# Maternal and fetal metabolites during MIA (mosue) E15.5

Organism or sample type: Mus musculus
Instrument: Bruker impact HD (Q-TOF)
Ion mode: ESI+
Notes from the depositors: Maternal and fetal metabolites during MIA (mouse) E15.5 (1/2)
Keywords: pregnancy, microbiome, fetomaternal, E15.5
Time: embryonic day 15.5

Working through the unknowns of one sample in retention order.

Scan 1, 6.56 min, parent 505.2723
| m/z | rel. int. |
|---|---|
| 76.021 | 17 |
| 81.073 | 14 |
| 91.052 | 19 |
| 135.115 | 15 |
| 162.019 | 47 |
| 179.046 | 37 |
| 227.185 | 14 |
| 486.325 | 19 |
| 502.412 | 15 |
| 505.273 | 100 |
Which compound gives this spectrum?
Best ion formula, uncertain: C27H41N2O5S+.

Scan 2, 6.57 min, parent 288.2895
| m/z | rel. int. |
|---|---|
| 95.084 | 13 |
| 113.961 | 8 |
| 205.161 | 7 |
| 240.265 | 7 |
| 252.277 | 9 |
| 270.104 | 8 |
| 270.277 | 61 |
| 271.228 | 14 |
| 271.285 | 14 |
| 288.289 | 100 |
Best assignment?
Best ion formula, uncertain: C17H38NO2+.

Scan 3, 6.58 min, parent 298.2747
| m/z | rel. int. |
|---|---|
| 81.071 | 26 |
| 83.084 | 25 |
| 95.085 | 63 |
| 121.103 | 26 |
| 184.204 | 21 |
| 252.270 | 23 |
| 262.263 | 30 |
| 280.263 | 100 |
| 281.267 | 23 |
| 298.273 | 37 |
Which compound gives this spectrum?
Best ion formula, uncertain: C18H36NO2+.

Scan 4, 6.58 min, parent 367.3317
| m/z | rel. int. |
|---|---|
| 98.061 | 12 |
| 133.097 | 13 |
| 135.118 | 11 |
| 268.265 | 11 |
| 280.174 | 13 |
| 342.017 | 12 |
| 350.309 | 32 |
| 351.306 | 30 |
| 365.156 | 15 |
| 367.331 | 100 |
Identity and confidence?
Best ion formula, uncertain: C22H43N2O2+. This scan alone may not settle the call.

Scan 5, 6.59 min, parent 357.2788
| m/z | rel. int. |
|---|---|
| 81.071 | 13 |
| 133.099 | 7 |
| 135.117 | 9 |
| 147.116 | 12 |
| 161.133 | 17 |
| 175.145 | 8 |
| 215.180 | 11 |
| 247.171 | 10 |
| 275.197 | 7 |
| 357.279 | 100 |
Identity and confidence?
Composition C24H37O2+; not identified further.

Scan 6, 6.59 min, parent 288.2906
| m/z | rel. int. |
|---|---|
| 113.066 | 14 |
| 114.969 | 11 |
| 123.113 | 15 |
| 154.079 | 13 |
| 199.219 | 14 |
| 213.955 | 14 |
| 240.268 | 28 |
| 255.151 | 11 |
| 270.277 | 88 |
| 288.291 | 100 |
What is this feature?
Best ion formula, uncertain: C17H38NO2+. This scan alone may not settle the call.

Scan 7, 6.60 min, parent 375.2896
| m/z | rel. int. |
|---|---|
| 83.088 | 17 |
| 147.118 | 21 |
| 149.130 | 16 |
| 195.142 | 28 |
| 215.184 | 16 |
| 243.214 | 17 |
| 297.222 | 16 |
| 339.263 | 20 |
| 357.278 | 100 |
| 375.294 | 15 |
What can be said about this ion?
Composition C24H39O3+; not identified further.

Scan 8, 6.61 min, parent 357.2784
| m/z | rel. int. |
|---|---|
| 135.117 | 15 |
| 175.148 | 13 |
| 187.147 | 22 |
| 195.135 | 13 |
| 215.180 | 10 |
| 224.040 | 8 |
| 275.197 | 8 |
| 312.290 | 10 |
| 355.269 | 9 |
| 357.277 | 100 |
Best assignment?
Best ion formula, uncertain: C24H37O2+.

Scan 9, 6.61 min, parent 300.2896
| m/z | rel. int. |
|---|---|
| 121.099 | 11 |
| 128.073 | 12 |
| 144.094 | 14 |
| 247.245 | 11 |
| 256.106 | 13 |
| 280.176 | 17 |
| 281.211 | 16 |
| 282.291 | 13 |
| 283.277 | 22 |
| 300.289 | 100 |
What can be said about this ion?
Best ion formula, uncertain: C18H38NO2+. Much of the strong signal is not assigned to this ion.

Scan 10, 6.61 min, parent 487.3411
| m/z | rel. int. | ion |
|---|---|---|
| 119.086 | 24 | C9H11+ |
| 135.116 | 27 | C10H15+ |
| 159.121 | 17 |  |
| 163.148 | 14 | C12H19+ |
| 173.132 | 22 | C13H17+ |
| 187.146 | 40 |  |
| 191.178 | 45 | C14H23+ |
| 203.178 | 33 |  |
| 469.330 | 100 | C30H45O4+ (H2O lost) |
| 470.333 | 23 |  |
Which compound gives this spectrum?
C30H47O5+; most likely C30H46O5 as [M+H]+. No structure assigned. (p = 0.78)

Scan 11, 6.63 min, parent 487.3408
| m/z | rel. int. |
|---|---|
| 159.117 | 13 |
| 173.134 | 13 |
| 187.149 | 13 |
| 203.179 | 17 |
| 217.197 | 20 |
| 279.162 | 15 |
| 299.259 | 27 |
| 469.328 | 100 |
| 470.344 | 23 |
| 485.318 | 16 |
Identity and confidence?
Composition C30H47O5+; not identified further.

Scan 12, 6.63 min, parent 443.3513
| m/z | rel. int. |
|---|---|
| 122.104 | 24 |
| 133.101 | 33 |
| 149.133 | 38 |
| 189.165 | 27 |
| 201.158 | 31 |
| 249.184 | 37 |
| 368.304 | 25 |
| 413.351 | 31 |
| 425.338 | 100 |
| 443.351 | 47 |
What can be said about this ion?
Composition C29H47O3+; not identified further. Much of the strong signal is not assigned to this ion.

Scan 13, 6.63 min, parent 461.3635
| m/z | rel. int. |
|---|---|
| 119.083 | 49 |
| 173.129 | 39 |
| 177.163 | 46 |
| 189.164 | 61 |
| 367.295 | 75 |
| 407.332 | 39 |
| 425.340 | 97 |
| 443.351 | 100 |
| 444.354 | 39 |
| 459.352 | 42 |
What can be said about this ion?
Mass differences fit 3 H2O to 407.332.

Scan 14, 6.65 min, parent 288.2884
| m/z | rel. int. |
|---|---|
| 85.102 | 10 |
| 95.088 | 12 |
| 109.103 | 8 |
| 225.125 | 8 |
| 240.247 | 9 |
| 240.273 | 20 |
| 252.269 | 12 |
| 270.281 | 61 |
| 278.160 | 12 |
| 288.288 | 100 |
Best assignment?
Composition C17H38NO2+; not identified further. This scan alone may not settle the call.

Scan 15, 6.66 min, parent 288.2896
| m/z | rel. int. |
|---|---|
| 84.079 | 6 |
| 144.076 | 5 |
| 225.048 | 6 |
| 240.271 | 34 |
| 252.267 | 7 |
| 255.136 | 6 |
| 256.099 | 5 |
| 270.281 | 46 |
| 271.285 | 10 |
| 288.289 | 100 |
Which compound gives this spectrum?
Best ion formula, uncertain: C17H38NO2+.
